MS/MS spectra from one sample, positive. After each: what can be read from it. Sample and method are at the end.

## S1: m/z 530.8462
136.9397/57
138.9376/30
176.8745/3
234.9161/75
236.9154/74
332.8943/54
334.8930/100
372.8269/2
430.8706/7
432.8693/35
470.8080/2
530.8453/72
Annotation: Likely inorganic or metal-containing ion. Retention time: 0.4 min.

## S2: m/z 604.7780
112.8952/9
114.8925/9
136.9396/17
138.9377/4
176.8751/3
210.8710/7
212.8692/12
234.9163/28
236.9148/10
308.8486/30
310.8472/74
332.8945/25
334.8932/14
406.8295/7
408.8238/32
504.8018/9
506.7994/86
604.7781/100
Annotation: Likely inorganic or metal-containing ion. Retention time: 0.4 min.

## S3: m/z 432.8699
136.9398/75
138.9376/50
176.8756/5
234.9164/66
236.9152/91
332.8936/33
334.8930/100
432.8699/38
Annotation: Likely inorganic or metal-containing ion. Retention time: 0.4 min.

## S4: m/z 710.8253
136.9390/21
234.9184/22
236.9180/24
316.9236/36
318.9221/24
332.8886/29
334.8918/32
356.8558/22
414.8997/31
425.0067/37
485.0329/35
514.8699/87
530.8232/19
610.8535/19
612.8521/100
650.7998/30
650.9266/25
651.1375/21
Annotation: Likely salt cluster ion: C9H13O20PNa7K2+. Retention time: 0.5 min.

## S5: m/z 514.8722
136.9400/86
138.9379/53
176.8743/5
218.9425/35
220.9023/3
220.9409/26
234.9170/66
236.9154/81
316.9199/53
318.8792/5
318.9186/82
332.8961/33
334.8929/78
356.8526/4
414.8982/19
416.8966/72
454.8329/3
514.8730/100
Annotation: Likely inorganic or metal-containing ion. Retention time: 0.4 min.

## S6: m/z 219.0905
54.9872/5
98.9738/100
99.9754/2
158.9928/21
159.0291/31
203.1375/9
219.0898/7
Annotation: Likely metal adduct ion. Retention time: 0.1 min.

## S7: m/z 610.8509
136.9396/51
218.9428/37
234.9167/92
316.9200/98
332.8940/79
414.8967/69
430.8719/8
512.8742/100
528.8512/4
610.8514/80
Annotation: Likely inorganic or metal-containing ion. Retention time: 0.4 min.

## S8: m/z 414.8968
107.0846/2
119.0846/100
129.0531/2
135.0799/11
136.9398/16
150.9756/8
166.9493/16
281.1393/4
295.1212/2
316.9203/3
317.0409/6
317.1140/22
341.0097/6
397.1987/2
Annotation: Likely inorganic or metal-containing ion. A better scan would help confirm this. Retention time: 0.5 min.

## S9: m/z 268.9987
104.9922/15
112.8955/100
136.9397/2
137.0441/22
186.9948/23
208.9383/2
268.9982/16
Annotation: Likely salt cluster ion: C6H9O6Na4+. Retention time: 0.4 min.

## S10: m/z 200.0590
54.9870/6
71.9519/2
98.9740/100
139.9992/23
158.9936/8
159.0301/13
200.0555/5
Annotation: Likely calcium adduct ion: CaC7H14NO3+. Retention time: 0.2 min.

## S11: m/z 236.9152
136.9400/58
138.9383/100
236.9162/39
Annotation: Likely inorganic or metal-containing ion. A better scan would help confirm this. Retention time: 0.4 min.

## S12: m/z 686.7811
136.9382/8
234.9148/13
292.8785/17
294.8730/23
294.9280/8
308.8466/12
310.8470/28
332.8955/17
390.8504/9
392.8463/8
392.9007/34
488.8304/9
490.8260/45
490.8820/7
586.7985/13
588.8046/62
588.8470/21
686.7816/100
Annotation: Likely inorganic or metal-containing ion. Retention time: 0.4 min.

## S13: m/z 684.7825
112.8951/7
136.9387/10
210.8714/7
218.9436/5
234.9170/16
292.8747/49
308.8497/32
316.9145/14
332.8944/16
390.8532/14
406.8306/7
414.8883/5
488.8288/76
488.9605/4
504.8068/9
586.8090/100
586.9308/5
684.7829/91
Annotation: Likely inorganic or metal-containing ion. Retention time: 0.4 min.

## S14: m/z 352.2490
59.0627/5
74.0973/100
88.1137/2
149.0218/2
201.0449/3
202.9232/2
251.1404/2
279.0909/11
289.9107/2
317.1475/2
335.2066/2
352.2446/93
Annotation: Composition C20H34NO4+; not identified further. A better scan would help confirm this. Retention time: 0.3 min.
Peak formulas, by exact mass: 352.2446 C20H34NO4+ precursor | 74.0973 C4H12N+

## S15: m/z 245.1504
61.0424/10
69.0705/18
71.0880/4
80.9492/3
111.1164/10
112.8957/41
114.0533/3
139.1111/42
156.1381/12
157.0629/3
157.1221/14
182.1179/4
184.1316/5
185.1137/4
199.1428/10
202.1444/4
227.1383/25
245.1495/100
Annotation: Ion C11H21N2O4+, likely [M+H]+ of C11H20N2O4; structure open. Retention time: 0.4 min.
Chance of each structure for C11H20N2O4 [M+H]+: 2-(carbamoylcarbamoyl)-2-ethyl-3-methylhexanoic acid, CCCC(C)C(CC)(C(=O)O)C(=O)NC(N)=O (39%) | other (61%)
Peak formulas, by exact mass: 245.1495 C11H21N2O4+ precursor | 227.1383 C11H19N2O3+ | 202.1444 C10H20NO3+ | 199.1428 C10H19N2O2+ | 184.1316 C10H18NO2+ | 182.1179 C10H16NO2+ | 157.1221 C9H17O2+ | 156.1381 C9H18NO+ | 139.1111 C9H15O+ | 111.1164 C8H15+ | 69.0705 C5H9+

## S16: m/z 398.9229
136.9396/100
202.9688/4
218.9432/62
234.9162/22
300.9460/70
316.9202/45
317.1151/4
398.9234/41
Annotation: Likely inorganic or metal-containing ion. Retention time: 0.4 min.

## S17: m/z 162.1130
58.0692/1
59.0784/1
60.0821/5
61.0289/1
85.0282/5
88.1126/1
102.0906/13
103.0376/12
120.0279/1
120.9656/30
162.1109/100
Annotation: Composition C7H16NO3+; not identified further. Retention time: 0.4 min.

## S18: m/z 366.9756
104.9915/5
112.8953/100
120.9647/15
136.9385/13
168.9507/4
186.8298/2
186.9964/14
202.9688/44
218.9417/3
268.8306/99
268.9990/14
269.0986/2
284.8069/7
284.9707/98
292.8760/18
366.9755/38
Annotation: Likely inorganic or metal-containing ion. Retention time: 0.4 min.

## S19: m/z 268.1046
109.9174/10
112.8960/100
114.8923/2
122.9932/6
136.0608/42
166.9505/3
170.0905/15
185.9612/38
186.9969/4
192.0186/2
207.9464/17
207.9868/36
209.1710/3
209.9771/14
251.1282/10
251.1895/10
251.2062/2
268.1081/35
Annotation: Composition C10H14N5O4+; not identified further. Some main peaks are unassigned, so the spectrum may be mixed. Retention time: 0.4 min.

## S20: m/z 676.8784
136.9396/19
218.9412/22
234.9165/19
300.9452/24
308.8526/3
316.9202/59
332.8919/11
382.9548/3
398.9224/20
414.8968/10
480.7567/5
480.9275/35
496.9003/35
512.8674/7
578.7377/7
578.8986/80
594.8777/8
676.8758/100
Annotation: Likely inorganic or metal-containing ion. Retention time: 0.4 min.

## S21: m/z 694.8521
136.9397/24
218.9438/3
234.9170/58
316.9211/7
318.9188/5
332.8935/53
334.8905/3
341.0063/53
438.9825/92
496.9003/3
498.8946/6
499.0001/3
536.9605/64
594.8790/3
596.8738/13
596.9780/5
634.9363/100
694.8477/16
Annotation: Likely inorganic or metal-containing ion. Retention time: 0.4 min.

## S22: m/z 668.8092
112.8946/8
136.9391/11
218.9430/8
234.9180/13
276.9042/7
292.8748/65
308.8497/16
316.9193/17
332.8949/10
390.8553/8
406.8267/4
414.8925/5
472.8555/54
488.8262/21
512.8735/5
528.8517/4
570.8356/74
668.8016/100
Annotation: Likely inorganic or metal-containing ion. Retention time: 0.4 min.

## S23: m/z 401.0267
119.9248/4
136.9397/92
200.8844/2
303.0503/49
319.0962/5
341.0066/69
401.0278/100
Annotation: Neutral losses: C2H4O2 to 341.0066, H3PO4 to 303.0503. Retention time: 0.5 min.

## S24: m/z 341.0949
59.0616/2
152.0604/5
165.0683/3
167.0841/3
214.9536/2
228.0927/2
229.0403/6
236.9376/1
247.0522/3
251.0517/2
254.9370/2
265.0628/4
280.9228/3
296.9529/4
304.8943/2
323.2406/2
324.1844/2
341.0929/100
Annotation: Ion C19H18O4P+, likely [M+H]+ of C19H17O4P; structure open. Retention time: 0.2 min.

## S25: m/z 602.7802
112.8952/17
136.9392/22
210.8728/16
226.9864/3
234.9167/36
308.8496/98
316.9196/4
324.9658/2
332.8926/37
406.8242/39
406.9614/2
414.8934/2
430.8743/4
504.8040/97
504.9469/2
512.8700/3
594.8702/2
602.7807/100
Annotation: Likely inorganic or metal-containing ion. Retention time: 0.4 min.

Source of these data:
Source: Mus musculus
Study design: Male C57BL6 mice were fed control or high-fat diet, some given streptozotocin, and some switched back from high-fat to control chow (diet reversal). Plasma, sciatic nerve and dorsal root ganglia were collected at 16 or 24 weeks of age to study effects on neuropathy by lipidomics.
Strain: C57BL/6
Material: sciatic nerve
Treatment: high-fat diet
Time: 24 weeks of age
Title: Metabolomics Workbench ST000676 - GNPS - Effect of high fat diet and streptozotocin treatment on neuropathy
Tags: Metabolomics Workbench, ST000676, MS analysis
